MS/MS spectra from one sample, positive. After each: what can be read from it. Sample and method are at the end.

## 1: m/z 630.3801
strong (>30%): 630.3750 [C30H58NNaO9P+ (precursor)]
medium (5-30%): 447.3129 546.3493 [C26H54NNaO7P+ loss of C4H4O2] 571.3005 [C27H49NaO9P+ loss of C3H9N] 572.3042
weak (<5%): 146.9850 [C4H4O4P+] 298.3500 505.0647 570.3286
Annotation: Probably PC 22:1;O, C30H58NO9P, as [M+Na]+. A better scan would help confirm this. Confidence 0.70. Retention time: 4.1 min.

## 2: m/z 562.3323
strong (>30%): 104.1073 [C5H14NO+] 562.3278 [C26H54KNO7P+ (precursor)]
medium (5-30%): 86.0957 [C5H12N+] 131.0846 [C10H11+] 503.2550 [C23H45KO7P+ loss of C3H9N]
weak (<5%): 271.1336 341.1969 464.4832 503.3076 504.2552
Annotation: Tentatively the lipid LPC 18:0 (C26H54NO7P, [M+K]+). Confidence 0.56. Retention time: 4.1 min.

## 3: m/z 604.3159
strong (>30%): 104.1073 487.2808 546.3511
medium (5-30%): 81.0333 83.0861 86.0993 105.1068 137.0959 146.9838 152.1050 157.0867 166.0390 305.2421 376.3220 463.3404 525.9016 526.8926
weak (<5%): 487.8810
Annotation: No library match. Formula: undetermined. Low-mass fragments fit 157.0867 C8H13O3+, 104.1073 C5H14NO+, 83.0861 C6H11+. Often a marker: 104.1073 (choline); isomers are possible. Retention time: 4.2 min.

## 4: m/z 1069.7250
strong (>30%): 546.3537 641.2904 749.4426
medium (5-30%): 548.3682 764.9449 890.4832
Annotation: Composition C52H108N2NaO14P2+; not identified further. A better scan would help confirm this. Retention time: 4.2 min.

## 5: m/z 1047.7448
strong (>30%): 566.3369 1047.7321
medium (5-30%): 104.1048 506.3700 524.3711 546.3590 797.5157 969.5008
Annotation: Ion formula probably C52H109N2O14P2+. This ion alone may not settle the call. Retention time: 4.2 min.

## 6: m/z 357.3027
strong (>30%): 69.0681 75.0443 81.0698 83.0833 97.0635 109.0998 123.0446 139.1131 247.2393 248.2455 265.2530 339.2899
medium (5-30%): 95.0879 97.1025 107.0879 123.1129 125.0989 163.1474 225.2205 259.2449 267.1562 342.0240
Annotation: Composition C21H41O4+; not identified further. A better scan would help confirm this. Retention time: 4.3 min.

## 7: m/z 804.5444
strong (>30%): 804.5372 [C42H79NO11P+ (precursor)]
medium (5-30%): 184.0722 [C5H15NO4P+]
weak (<5%): 266.1737 [C15H24NO3+] 527.2886 745.3914 797.4839
Annotation: Tentatively CCCCC=CCCCCCCCC(=O)OC(COC(=O)CCCCCCC1C(O)CC(O)C1C=CC(O)CCCCC)COP(=O)([O-])OCC[N+](C)(C)C or a related isomer (C42H78NO11P, [M+H]+). Confidence 0.51. Retention time: 4.3 min.

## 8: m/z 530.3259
strong (>30%): 530.3218 [C25H50NNaO7P+ (precursor)]
medium (5-30%): 173.0173 175.1069 313.2385 [C18H33O4+] 469.2653 [C23H43NaO6P+ loss of C2H7NO] 471.2821 [C23H45NaO6P+ loss of C2H5NO] 487.2783 [C23H45NaO7P+ loss of C2H5N] 488.2837 512.3108 [C25H48NNaO6P+ loss of H2O]
weak (<5%): 255.1201 424.2890
Annotation: Tentatively the lipid LPE 20:1 (C25H50NO7P, [M+Na]+). Confidence 0.66. Retention time: 4.4 min.

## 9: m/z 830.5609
strong (>30%): 830.5536 [C44H81NO11P+ (precursor)]
medium (5-30%): 184.0721 [C5H15NO4P+]
weak (<5%): 125.0600 [C7H9O2+] 251.1608 311.2958 [C20H39O2+] 474.8047 501.0834 755.4485 777.3883 813.6085
Annotation: Ion formula probably C44H81NO11P+. Confidence 0.90. Retention time: 4.4 min.
Possible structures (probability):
- CCCCCC=CCC1C(O)CC(=O)C1CC1OC1CCCC(=O)OC(COC(=O)CCCCCCCCCCCCCCC)COP(=O)([O-])OCC[N+](C)(C)C as [M+H]+ 14%
- CCCCCC=CCC1C(O)CC(=O)C1CC1OC1CCCC(=O)OC(COC(=O)CCCCCCCCCCCCCCC)COP(=O)(O)OCC[N+](C)(C)C as [M]+ 8%
- p-isopge2-pc, CCCCCCCCCCCCCCCC(=O)OCC(COP(=O)(O)OCC[N+](C)(C)C)OC(=O)CCCC=CCC1C(=O)CC(O)C1C=CC(O)CCCCC as [M]+ 6%
- p-isopge2-pc, CCCCCCCCCCCCCCCC(=O)OCC(COP(=O)([O-])OCC[N+](C)(C)C)OC(=O)CCCC=CCC1C(=O)CC(O)C1C=CC(O)CCCCC as [M+H]+ 5%
- CCCCCCCCCCCCCCCC(=O)OCC(COP(=O)([O-])OCC[N+](C)(C)C)OC(=O)CCCC=CCC1C2CC(OO2)C1C=CC(O)CCCCC as [M+H]+ 4%
- none of these 63%

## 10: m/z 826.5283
strong (>30%): 643.4594 767.4440 [C39H69NaO11P+ loss of C3H9N] 826.5170 [C42H78NNaO11P+ (precursor)]
medium (5-30%): 86.0965 [C5H12N+] 184.0719 486.3689 693.5775 745.4004 768.4503 [C39H70NaO11P+•] 808.5432
weak (<5%): 87.0999 467.1466 522.5788 721.5500 815.4943
Annotation: Likely formula C42H78NO11P ([M+Na]+, ion C42H78NNaO11P+). This ion alone may not settle the call. Confidence 0.72. Retention time: 4.4 min.

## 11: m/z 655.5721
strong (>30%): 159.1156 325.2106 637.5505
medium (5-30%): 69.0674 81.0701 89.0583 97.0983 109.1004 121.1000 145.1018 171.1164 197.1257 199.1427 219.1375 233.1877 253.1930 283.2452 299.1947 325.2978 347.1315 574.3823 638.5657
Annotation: Ion formula probably C43H75O4+. Retention time: 4.4 min.

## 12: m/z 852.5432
strong (>30%): 852.5350 [C44H80NNaO11P+ (precursor)]
medium (5-30%): 793.4600 [C41H71NaO11P+ loss of C3H9N]
weak (<5%): 86.0959 [C5H12N+] 314.3365 380.2821 398.1726 592.4978 669.4789 794.2651 794.4628
Annotation: Likely formula C44H80NO11P ([M+Na]+, ion C44H80NNaO11P+). Class: Glycerophospholipids. Confidence 0.82. Retention time: 4.4 min.
Possible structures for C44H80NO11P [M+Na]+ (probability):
- CCCCCCCCCCCCCCCC(=O)OCC(COP(=O)([O-])OCC[N+](C)(C)C)OC(=O)CCCC=CCC(C(C)=O)C(C=O)C=CC(O)CCCCC 14%
- p-isopge2-pc, CCCCCCCCCCCCCCCC(=O)OCC(COP(=O)([O-])OCC[N+](C)(C)C)OC(=O)CCCC=CCC1C(=O)CC(O)C1C=CC(O)CCCCC 8%
- CCCCCC=CCC(O)C(O)CCCCCCCC(=O)OC(COC(=O)CCCCCCCCc1oc(CCC)c(C)c1C)COP(=O)([O-])OCC[N+](C)(C)C 8%
- CCCCCCC=CCCCCCCCC(=O)OCC(COP(=O)([O-])OCC[N+](C)(C)C)OC(=O)CCCC=CCC1C(O)CC(O)C1C=CC(O)CCCCC 7%
- none of these 63%

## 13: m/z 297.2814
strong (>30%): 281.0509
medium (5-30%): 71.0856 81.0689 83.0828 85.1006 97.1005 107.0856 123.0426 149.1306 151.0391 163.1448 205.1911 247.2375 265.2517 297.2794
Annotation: Ion formula probably C19H37O2+. Some main peaks are unassigned, so the spectrum may be mixed. Retention time: 4.4 min.

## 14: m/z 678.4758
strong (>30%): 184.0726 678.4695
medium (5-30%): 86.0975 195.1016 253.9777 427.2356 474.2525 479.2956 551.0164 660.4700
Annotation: Ion formula probably C35H69NO9P+. A better scan would help confirm this. Retention time: 4.4 min.

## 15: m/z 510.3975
strong (>30%): 104.1079 [C5H14NO+] 510.3913 [C26H57NO6P+ (precursor)]
medium (5-30%): 67.0546 [C5H7+] 165.0548 [C9H9O3+] 184.0735 [C5H15NO4P+] 371.2173 449.2341
weak (<5%): 163.0112 177.1107 492.3779 [C26H55NO5P+ loss of H2O]
Annotation: Tentatively the lipid LPC O-18:0 (C26H56NO6P, [M+H]+). Confidence 0.64. Retention time: 4.5 min.

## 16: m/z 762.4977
strong (>30%): 589.4456 [C36H61O6+ loss of C3H12NO5P] 621.4710 [C37H65O7+ loss of C2H8NO4P] 762.4887 [C39H73NO11P+ (precursor)]
medium (5-30%): 247.1277 277.1772 377.3001 506.2462 622.4706 664.5590 682.5958 730.4642 [C38H69NO10P+ loss of CH4O] 731.4624 754.0178
weak (<5%): 175.1123 [C12H15O+] 376.2261 593.2535 680.1074
Annotation: Ion formula probably C39H73NO11P+. Confidence 0.78. Retention time: 4.5 min.

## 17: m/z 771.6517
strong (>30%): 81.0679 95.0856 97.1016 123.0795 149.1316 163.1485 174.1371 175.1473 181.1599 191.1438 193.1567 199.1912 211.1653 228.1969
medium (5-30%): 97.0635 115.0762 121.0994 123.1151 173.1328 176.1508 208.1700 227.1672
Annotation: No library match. Formula: undetermined. Low-mass fragments fit 173.1328 C13H17+, 163.1485 C12H19+, 149.1316 C11H17+, 115.0762 C6H11O2+, 97.1016 C7H13+, 95.0856 C7H11+. Retention time: 4.5 min.

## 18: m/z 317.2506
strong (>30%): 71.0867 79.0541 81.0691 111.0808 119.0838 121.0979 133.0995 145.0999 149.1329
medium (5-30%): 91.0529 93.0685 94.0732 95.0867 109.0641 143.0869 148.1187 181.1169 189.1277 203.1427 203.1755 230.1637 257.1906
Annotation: Ion formula probably C21H33O2+. A better scan would help confirm this. Retention time: 4.5 min.

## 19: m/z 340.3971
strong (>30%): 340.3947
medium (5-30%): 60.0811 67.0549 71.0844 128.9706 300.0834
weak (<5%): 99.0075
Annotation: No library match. Formula: undetermined. Low-mass fragments fit 99.0075 C4H3O3+, 71.0844 C5H11+, 67.0549 C5H7+, 60.0811 C3H10N+. Retention time: 4.5 min.

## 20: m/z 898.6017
strong (>30%): 184.0723 [C5H15NO4P+] 898.5945 [C52H85NO9P+ (precursor)]
medium (5-30%): 60.0789
weak (<5%): 86.0977 98.9842 [H4O4P+] 453.2763 487.1594 580.1045 581.1854 639.5029 881.5362
Annotation: Probably PC 44:10;O, C52H84NO9P, as [M+H]+. Confidence 0.79. Retention time: 4.6 min.

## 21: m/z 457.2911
strong (>30%): 345.1615 [C20H26O3P+ loss of C8H16] 401.2244 [C24H34O3P+ loss of C4H8]
medium (5-30%): 85.1022 86.0337 92.0577 251.1272 402.2210
weak (<5%): 289.0983 [C16H18O3P+ loss of C12H24] 345.8248 401.1858 401.7704
Annotation: Ion formula probably C28H42O3P+. A better scan would help confirm this. Confidence 0.68. Retention time: 4.6 min.
Possible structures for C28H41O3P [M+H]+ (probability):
- CC(C)(C)c1cc(C(C)(C)C)c2op(O)oc3c(C(C)(C)C)cc(C(C)(C)C)cc3c2c1 17%
- none of these 83%

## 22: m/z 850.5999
strong (>30%): 850.5974 [C48H85NO9P+ (precursor)]
medium (5-30%): 184.0717 [C9H12O4+•] 185.0726 593.2523
weak (<5%): 489.2021 627.3186 651.3802 665.3396 832.5408
Annotation: Ion formula probably C48H85NO9P+. Confidence 0.74. Retention time: 4.7 min.

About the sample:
Acquired on: 6560 Q-TOF LC/MS
Study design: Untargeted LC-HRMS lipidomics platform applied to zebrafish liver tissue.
Sample metadata: run type: pooled QC
Dataset: Lipidomics of zebrafish liver tissues
Keywords: lipidomics
Repository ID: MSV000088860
